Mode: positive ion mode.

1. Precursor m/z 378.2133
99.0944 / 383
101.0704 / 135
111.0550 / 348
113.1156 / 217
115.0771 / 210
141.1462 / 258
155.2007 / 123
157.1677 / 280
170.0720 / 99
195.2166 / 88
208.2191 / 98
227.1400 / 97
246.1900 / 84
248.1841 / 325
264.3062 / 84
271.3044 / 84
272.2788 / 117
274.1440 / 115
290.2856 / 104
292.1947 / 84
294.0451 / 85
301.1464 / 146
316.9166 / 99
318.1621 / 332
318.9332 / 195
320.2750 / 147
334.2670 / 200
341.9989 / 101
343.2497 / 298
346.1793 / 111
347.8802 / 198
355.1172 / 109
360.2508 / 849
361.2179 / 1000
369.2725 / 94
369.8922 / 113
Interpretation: Tentative composition C17H32NO8+. This scan alone may not settle the call. Some main peaks are unassigned, so the spectrum may be mixed. It comes off at 2.0 min.

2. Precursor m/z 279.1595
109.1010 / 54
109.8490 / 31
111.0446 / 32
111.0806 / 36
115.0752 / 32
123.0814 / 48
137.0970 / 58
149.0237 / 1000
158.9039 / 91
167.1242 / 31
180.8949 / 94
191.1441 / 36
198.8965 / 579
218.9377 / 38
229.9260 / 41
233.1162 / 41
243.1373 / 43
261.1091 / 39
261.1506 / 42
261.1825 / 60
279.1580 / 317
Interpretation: Ion C16H23O4+, likely [M+H]+ of C16H22O4; structure open. Class: Benzene and substituted derivatives. It comes off at 2.1 min.
Structure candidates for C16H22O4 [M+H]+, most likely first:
- 13% Dibutyl phthalate, CCCCOC(=O)c1ccccc1C(=O)OCCCC
- 3% Diisobutyl phthalate, CC(C)COC(=O)c1ccccc1C(=O)OCC(C)C
- 3% Octyl hydrogen phthalate, CCCCCCCCOC(=O)c1ccccc1C(=O)O
- 81% other
Peaks:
- 109.1010: C8H13+
- 123.0814: C8H11O+
- 137.0970: C9H13O+
- 149.0237: C8H5O3+
- 279.1580: C16H23O4+ (precursor)

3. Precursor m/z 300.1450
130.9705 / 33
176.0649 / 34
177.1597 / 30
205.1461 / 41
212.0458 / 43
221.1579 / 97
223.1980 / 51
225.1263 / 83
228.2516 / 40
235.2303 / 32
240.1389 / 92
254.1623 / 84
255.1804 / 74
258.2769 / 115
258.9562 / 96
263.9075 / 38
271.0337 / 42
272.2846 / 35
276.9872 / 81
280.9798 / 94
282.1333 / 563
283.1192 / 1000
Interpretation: Neutral losses: NH3 to 283.1192. Formula candidates: C14H22NO6+ (score 0.76, explains 31%). If C14H22NO6+: fragments: 283.1192 C14H19O6+, 282.1333 C14H20NO5+. It comes off at 2.1 min.

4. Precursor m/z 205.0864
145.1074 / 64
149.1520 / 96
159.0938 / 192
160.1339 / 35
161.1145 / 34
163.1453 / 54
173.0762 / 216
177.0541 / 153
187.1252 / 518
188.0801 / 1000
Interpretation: Tentative composition C12H13O3+. This scan alone may not settle the call. Some main peaks are unassigned, so the spectrum may be mixed. It comes off at 2.2 min.

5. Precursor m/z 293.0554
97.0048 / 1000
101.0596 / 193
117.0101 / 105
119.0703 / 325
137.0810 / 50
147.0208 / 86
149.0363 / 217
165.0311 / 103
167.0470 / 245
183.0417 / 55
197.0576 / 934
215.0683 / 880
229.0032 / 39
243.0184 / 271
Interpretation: Formula candidates: C7H19O8P2+ (score 0.63, explains 98%); C12H15NaO5P+ (score 0.10, explains 98%). The first would be C7H18O8P2 as [M+H]+. If C7H19O8P2+: peaks explained: 243.0184 C6H13O6P2+, 197.0576 C6H14O5P+, 183.0417 C5H12O5P+, 167.0470 C5H12O4P+, 165.0311 C5H10O4P+, 149.0363 C5H10O3P+, 147.0208 C5H8O3P+, 137.0810 C5H13O4+, 119.0703 C5H11O3+, 101.0596 C5H9O2+, 97.0048 CH6O3P+. It comes off at 2.3 min.

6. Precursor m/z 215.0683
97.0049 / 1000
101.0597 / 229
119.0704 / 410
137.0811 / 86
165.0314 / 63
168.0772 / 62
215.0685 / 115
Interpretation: Tentative composition C6H16O6P+. Class: Organic phosphonic acids and derivatives. It comes off at 2.4 min.
Peaks:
- 97.0049: CH6O3P+
- 101.0597: C5H9O2+
- 119.0704: C5H11O3+ (CH5O3P lost)
- 165.0314: C5H10O4P+ (CH6O2 lost)
- 215.0685: C6H16O6P+ (precursor)

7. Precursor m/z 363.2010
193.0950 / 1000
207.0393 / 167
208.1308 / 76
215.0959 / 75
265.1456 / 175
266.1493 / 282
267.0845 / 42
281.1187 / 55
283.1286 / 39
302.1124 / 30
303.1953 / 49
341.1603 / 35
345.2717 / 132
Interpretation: Tentative composition C16H28N4NaO4+. It comes off at 2.5 min.
Peaks:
- 193.0950: C8H14N2NaO2+
- 208.1308: C10H19NNaO2+

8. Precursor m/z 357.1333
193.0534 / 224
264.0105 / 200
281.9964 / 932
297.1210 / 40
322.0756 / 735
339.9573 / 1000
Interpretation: The ion is C12H25N2O8S+. This scan alone may not settle the call. Some main peaks are unassigned, so the spectrum may be mixed. It comes off at 2.5 min.

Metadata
Mass spectrometer: LTQ Velos ETD
Run type: pooled QC
Method: LC-MS/MS lipidomics, positive mode
Dataset: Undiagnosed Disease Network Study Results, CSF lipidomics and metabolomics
